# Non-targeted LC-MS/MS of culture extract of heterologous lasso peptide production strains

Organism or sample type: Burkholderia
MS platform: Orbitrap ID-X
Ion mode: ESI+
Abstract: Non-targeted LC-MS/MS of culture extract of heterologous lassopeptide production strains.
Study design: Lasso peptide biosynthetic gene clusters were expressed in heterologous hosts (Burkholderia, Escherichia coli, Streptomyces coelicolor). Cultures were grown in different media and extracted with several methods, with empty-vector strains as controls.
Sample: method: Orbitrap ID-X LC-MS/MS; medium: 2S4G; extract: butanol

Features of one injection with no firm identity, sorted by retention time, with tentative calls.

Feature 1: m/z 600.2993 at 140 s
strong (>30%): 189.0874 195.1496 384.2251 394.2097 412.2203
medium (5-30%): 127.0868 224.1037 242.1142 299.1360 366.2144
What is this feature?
C25H42N7O10+; most likely C25H41N7O10 as [M+H]+. No structure assigned. This scan alone may not settle the call.
Annotated peaks: 127.0868 = C6H11N2O+; 189.0874 = C7H13N2O4+; 195.1496 = C11H19N2O+; 224.1037 = C10H14N3O3+; 299.1360 = C12H19N4O5+; 366.2144 = C17H28N5O4+; 384.2251 = C17H30N5O5+; 394.2097 = C18H28N5O5+; 412.2203 = C18H30N5O6+

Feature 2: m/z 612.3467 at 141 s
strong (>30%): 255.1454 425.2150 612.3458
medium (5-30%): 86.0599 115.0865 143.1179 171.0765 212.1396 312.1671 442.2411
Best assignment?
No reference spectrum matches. No confident formula. Small ions: 171.0765 C7H11N2O3+, 143.1179 C7H15N2O+, 115.0865 C5H11N2O+, 86.0599 C4H8NO+.

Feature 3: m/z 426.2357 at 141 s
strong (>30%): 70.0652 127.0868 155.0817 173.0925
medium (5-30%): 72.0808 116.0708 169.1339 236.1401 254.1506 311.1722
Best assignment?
Likely CC(C)C(NC(=O)C1CCCN1C(=O)CN)C(=O)NCC(=O)N1CCCC1C(=O)O or a close isomer (C19H31N5O6, [M+H]+).
Chance of each structure for C19H31N5O6 [M+H]+: CC(C)C(NC(=O)C1CCCN1C(=O)CN)C(=O)NCC(=O)N1CCCC1C(=O)O (0.74); not listed (0.26)
Annotated peaks: 70.0652 = C4H8N+; 72.0808 = C4H10N+; 116.0708 = C5H10NO2+; 127.0868 = C6H11N2O+; 155.0817 = C7H11N2O2+; 169.1339 = C9H17N2O+; 173.0925 = C7H13N2O3+; 236.1401 = C12H18N3O2+; 254.1506 = C12H20N3O3+; 311.1722 = C14H23N4O4+

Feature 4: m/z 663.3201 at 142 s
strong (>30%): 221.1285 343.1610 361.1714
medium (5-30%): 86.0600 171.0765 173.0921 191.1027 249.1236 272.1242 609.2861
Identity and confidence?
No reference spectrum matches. No confident formula. Small ions: 173.0921 C7H13N2O3+, 171.0765 C7H11N2O3+, 86.0600 C4H8NO+.

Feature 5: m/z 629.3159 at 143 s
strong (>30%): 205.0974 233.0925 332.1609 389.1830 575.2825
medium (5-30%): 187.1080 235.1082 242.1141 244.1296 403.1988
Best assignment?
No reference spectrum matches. No confident formula. Neutral losses: 3 H2O to 575.2825.

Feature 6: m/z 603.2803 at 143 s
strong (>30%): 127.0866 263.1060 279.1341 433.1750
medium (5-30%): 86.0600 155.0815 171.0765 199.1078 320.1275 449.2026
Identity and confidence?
Tentative composition C25H43N6O9S+. This scan alone may not settle the call.
Annotated peaks: 86.0600 = C4H8NO+; 127.0866 = C6H11N2O+; 155.0815 = C7H11N2O2+; 171.0765 = C7H11N2O3+; 199.1078 = C9H15N2O3+; 279.1341 = C14H19N2O4+; 433.1750 = C17H29N4O7S+

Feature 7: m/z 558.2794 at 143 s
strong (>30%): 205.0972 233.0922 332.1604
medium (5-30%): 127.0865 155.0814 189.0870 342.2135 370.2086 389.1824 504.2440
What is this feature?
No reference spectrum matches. No confident formula. Small ions: 155.0814 C7H11N2O2+, 127.0865 C6H11N2O+.

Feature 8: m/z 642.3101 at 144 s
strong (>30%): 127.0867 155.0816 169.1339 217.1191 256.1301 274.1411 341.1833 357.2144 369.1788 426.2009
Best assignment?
C27H44N7O11+; most likely C27H43N7O11 as [M+H]+. No structure assigned.
Annotated peaks: 127.0867 = C6H11N2O+; 155.0816 = C7H11N2O2+; 169.1339 = C9H17N2O+; 274.1411 = C12H16N7O+; 357.2144 = C16H29N4O5+; 426.2009 = C20H30N2O8+•

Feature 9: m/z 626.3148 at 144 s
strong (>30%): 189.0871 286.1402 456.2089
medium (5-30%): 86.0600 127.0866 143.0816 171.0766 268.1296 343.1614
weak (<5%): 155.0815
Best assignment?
Tentative composition C27H44N7O10+.
Annotated peaks: 86.0600 = C4H8NO+; 127.0866 = C6H11N2O+; 143.0816 = C6H11N2O2+; 155.0815 = C7H11N2O2+; 171.0766 = C7H11N2O3+; 189.0871 = C7H13N2O4+; 456.2089 = C19H30N5O8+

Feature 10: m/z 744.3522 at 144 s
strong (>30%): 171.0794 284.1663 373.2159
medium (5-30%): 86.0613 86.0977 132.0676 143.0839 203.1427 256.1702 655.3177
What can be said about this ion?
Tentative composition C30H50N9O13+.
Annotated peaks: 132.0676 = C8H8N2+•; 171.0794 = C10H9N3+•; 203.1427 = C14H19O+; 256.1702 = C17H22NO+; 655.3177 = C28H45N7O11+•

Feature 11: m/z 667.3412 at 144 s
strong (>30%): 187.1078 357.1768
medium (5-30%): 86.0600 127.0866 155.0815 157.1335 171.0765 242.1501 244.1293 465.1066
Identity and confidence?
C29H47N8O10+; most likely C29H46N8O10 as [M+H]+. No structure assigned. Likely class: Polypeptides. This scan alone may not settle the call.
Annotated peaks: 86.0600 = C4H8NO+; 127.0866 = C6H11N2O+; 155.0815 = C7H11N2O2+; 157.1335 = C8H17N2O+; 171.0765 = C7H11N2O3+; 187.1078 = C8H15N2O3+; 242.1501 = C11H20N3O3+; 244.1293 = C10H18N3O4+

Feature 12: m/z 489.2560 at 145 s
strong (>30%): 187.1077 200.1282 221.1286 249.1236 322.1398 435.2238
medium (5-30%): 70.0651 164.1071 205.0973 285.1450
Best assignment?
C21H37N4O9+; most likely C21H36N4O9 as [M+H]+. No structure assigned. This scan alone may not settle the call.
Annotated peaks: 70.0651 = C4H8N+; 164.1071 = C10H14NO+; 187.1077 = C8H15N2O3+; 200.1282 = C10H18NO3+; 205.0973 = C11H13N2O2+; 221.1286 = C12H17N2O2+; 249.1236 = C13H17N2O3+; 285.1450 = C13H21N2O5+; 435.2238 = C21H31N4O6+ (3 H2O lost)

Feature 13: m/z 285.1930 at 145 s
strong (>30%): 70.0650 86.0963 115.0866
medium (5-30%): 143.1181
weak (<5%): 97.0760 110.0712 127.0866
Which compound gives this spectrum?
Tentative composition C13H25N4O3+.
Annotated peaks: 70.0650 = C4H8N+; 86.0963 = C5H12N+; 110.0712 = C5H8N3+; 115.0866 = C5H11N2O+; 127.0866 = C6H11N2O+; 143.1181 = C7H15N2O+

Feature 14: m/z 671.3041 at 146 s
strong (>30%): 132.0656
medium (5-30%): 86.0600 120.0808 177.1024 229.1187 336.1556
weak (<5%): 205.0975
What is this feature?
C32H43N6O10+; most likely C16H21N3O5 as [2M+H]+. No structure assigned. Another ion of the same compound would help confirm this.
Annotated peaks: 86.0600 = C4H8NO+; 120.0808 = C8H10N+; 132.0656 = C5H10NO3+; 177.1024 = C10H13N2O+; 205.0975 = C11H13N2O2+; 229.1187 = C10H17N2O4+; 336.1556 = C16H22N3O5+

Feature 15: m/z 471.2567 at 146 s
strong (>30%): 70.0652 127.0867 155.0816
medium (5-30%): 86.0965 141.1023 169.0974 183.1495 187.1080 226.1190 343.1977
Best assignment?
C20H35N6O7+; most likely C20H34N6O7 as [M+H]+. No structure assigned. Likely class: Polypeptides.
Annotated peaks: 70.0652 = C4H8N+; 86.0965 = C5H12N+; 127.0867 = C6H11N2O+; 141.1023 = C7H13N2O+; 155.0816 = C7H11N2O2+; 169.0974 = C8H13N2O2+; 183.1495 = C10H19N2O+; 187.1080 = C8H15N2O3+; 226.1190 = C10H16N3O3+; 343.1977 = C15H27N4O5+

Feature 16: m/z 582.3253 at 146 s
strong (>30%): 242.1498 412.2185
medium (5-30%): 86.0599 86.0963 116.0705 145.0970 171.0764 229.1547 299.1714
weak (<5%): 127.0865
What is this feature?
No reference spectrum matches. No confident formula. Small ions: 171.0764 C7H11N2O3+, 145.0970 C6H13N2O2+, 116.0705 C5H10NO2+, 86.0963 C5H12N+, 86.0599 C4H8NO+.

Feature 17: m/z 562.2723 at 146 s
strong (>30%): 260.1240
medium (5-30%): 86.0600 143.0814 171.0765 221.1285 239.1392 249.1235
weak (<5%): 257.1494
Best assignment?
Ion formula C23H40N5O11+; adduct and structure open. Likely class: Carboxylic acids and derivatives. This scan alone may not settle the call.
Annotated peaks: 86.0600 = C4H8NO+; 143.0814 = C6H11N2O2+; 171.0765 = C7H11N2O3+; 221.1285 = C12H17N2O2+; 239.1392 = C12H19N2O3+; 249.1235 = C13H17N2O3+; 260.1240 = C10H18N3O5+

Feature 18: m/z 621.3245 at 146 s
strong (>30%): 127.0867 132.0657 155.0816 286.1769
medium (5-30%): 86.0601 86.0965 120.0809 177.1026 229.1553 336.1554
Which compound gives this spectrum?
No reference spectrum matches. No confident formula. Small ions: 155.0816 C7H11N2O2+, 132.0657 C5H10NO3+, 127.0867 C6H11N2O+, 120.0809 C8H10N+, 86.0965 C5H12N+, 86.0601 C4H8NO+.

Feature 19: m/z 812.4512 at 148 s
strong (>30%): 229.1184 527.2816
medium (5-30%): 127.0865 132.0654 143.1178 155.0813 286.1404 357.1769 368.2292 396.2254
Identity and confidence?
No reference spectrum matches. No confident formula. Small ions: 155.0813 C7H11N2O2+, 143.1178 C7H15N2O+, 132.0654 C5H10NO3+, 127.0865 C6H11N2O+.

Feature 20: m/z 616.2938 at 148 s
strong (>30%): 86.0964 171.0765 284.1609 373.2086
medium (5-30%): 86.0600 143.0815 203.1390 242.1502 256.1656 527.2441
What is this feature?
C25H42N7O11+; most likely C25H41N7O11 as [M+H]+. No structure assigned. This scan alone may not settle the call.
Annotated peaks: 86.0600 = C4H8NO+; 86.0964 = C5H12N+; 143.0815 = C6H11N2O2+; 171.0765 = C7H11N2O3+; 203.1390 = C9H19N2O3+; 242.1502 = C11H20N3O3+; 256.1656 = C12H22N3O3+; 527.2441 = C22H35N6O9+ (C3H7NO2 lost)

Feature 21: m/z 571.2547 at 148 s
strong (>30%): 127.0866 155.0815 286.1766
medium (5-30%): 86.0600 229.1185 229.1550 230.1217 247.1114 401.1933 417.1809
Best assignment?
C24H39N6O8S+; most likely C24H38N6O8S as [M+H]+. No structure assigned. Likely class: Polypeptides.
Annotated peaks: 86.0600 = C4H8NO+; 127.0866 = C6H11N2O+; 155.0815 = C7H11N2O2+; 229.1185 = C10H17N2O4+; 229.1550 = C11H21N2O3+; 230.1217 = C11H20NO2S+; 286.1766 = C13H24N3O4+; 417.1809 = C17H29N4O6S+

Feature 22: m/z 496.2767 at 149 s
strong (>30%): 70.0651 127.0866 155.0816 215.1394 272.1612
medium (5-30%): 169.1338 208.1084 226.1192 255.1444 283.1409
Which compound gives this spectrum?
Tentative composition C23H38N5O7+. Another ion of the same compound would help confirm this.
Annotated peaks: 70.0651 = C4H8N+; 127.0866 = C6H11N2O+; 155.0816 = C7H11N2O2+; 169.1338 = C9H17N2O+; 208.1084 = C10H14N3O2+; 215.1394 = C10H19N2O3+; 226.1192 = C10H16N3O3+; 272.1612 = C12H22N3O4+; 283.1409 = C12H19N4O4+

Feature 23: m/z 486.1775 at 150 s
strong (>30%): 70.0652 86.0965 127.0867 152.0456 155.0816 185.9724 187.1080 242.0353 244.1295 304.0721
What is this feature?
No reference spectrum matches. Tentative formulas, best first: C26H24N5O5+ (score 0.08, explains 94%). Small ions: 155.0816 C7H11N2O2+, 152.0456 C6H6N3O2+, 127.0867 C6H11N2O+, 86.0965 C5H12N+, 70.0652 C4H8N+. Possible markers: 86.0965 (leucine or isoleucine immonium), 70.0652 (proline immonium).

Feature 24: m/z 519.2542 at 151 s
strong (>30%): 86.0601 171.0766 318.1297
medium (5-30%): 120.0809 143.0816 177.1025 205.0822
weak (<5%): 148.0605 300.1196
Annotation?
C22H36N6NaO7+; most likely C22H36N6O7 as [M+Na]+. No structure assigned. Likely class: Polypeptides. This scan alone may not settle the call.
Chance of each structure for C22H36N6O7 [M+Na]+: CC(NC(=O)C1CCCN1C(=O)CNC(=O)C(NC(=O)C1CCCN1C(=O)CN)C(C)C)C(=O)O (0.31); not listed (0.69)
Annotated peaks: 86.0601 = C4H8NO+; 120.0809 = C8H10N+; 143.0816 = C6H11N2O2+; 148.0605 = C5H10NO4+; 171.0766 = C7H11N2O3+; 177.1025 = C10H13N2O+; 205.0822 = C7H13N2O5+; 318.1297 = C12H20N3O7+

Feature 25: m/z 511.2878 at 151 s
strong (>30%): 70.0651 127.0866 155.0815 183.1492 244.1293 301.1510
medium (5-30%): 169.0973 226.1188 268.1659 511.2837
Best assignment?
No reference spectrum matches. Tentative formulas, best first: C23H39N6O7+ (score 0.19, explains 100%). Small ions: 169.0973 C8H13N2O2+, 155.0815 C7H11N2O2+, 127.0866 C6H11N2O+, 70.0651 C4H8N+. Possible markers: 70.0651 (proline immonium).

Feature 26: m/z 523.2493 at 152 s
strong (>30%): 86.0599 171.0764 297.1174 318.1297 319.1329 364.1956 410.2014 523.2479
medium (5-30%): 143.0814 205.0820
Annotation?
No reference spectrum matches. No confident formula. Small ions: 171.0764 C7H11N2O3+, 143.0814 C6H11N2O2+, 86.0599 C4H8NO+.

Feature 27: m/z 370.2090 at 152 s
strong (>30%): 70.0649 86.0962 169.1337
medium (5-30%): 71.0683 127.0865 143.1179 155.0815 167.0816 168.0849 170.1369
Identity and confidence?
Tentative composition C16H28N5O5+. Another ion of the same compound would help confirm this.
Annotated peaks: 70.0649 = C4H8N+; 86.0962 = C5H12N+; 127.0865 = C6H11N2O+; 143.1179 = C7H15N2O+; 155.0815 = C7H11N2O2+; 167.0816 = C8H11N2O2+; 169.1337 = C9H17N2O+

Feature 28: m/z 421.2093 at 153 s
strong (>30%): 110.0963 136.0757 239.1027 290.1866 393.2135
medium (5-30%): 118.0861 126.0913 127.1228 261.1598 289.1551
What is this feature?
Tentative composition C20H29N4O6+. Another ion of the same compound would help confirm this.
Annotated peaks: 110.0963 = C7H12N+; 118.0861 = C5H12NO2+; 126.0913 = C7H12NO+; 127.1228 = C7H15N2+; 136.0757 = C8H10NO+; 239.1027 = C11H15N2O4+; 261.1598 = C15H21N2O2+; 289.1551 = C16H21N2O3+; 290.1866 = C16H24N3O2+; 393.2135 = C19H29N4O5+ (CO lost)

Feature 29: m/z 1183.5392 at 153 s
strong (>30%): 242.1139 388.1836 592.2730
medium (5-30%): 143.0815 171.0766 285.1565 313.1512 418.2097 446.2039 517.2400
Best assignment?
C52H75N14O18+; most likely C26H37N7O9 as [2M+H]+. No structure assigned. Another ion of the same compound would help confirm this.
Annotated peaks: 143.0815 = C6H11N2O2+; 171.0766 = C7H11N2O3+; 242.1139 = C10H16N3O4+

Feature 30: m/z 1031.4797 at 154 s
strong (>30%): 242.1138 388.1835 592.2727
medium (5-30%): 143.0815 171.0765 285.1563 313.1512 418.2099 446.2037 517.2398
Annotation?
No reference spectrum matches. No confident formula. Small ions: 171.0765 C7H11N2O3+, 143.0815 C6H11N2O2+.

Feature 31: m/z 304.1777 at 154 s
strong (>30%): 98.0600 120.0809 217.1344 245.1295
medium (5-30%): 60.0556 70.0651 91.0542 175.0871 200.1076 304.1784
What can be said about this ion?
Likely N=C(N)NCCCC1NC(=O)C(Cc2ccccc2)NC1=O or a close isomer (C15H21N5O2, [M+H]+). Likely class: Carboxylic acids and derivatives.
Chance of each structure for C15H21N5O2 [M+H]+: N=C(N)NCCCC1NC(=O)C(Cc2ccccc2)NC1=O (0.74); not listed (0.26)
Annotated peaks: 70.0651 = C4H8N+; 91.0542 = C7H7+; 98.0600 = C5H8NO+; 120.0809 = C8H10N+; 175.0871 = C10H11N2O+; 200.1076 = C13H14NO+; 217.1344 = C13H17N2O+ (C2H5N3O lost); 245.1295 = C14H17N2O2+ (CH5N3 lost); 304.1784 = C15H22N5O2+ (precursor)

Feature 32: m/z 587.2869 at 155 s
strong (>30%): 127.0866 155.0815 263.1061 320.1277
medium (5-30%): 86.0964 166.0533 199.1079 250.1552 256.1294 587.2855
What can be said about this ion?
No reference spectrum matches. No confident formula. Small ions: 155.0815 C7H11N2O2+, 127.0866 C6H11N2O+, 86.0964 C5H12N+.

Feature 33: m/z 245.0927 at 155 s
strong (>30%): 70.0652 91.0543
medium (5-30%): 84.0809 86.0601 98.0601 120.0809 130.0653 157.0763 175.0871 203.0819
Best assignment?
C13H13N2O3+; most likely C13H12N2O3 as [M+H]+. No structure assigned.
Chance of each structure: 1-acetyl-3-benzylidenepiperazine-2,5-dione, CC(=O)N1CC(=O)NC(=Cc2ccccc2)C1=O as [M+H]+ (0.18); O=C(O)CC1NC(=O)C(Cc2ccccc2)NC1=O as [M+H-H2O]+ (0.11); not listed (0.71)
Annotated peaks: 70.0652 = C4H8N+; 86.0601 = C4H8NO+; 91.0543 = C7H7+; 98.0601 = C5H8NO+; 120.0809 = C8H10N+; 130.0653 = C9H8N+; 157.0763 = C10H9N2+ (C3H4O3 lost); 175.0871 = C10H11N2O+ (C3H2O2 lost); 203.0819 = C11H11N2O2+ (C2H2O lost)

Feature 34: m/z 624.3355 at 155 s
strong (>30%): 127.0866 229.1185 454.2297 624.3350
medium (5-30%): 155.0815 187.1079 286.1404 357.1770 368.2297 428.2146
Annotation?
C28H46N7O9+; most likely C28H45N7O9 as [M+H]+. No structure assigned.
Annotated peaks: 127.0866 = C6H11N2O+; 155.0815 = C7H11N2O2+; 187.1079 = C8H15N2O3+; 229.1185 = C10H17N2O4+; 357.1770 = C15H25N4O6+; 368.2297 = C17H30N5O4+; 428.2146 = C18H30N5O7+; 454.2297 = C20H32N5O7+; 624.3350 = C28H46N7O9+ (precursor)
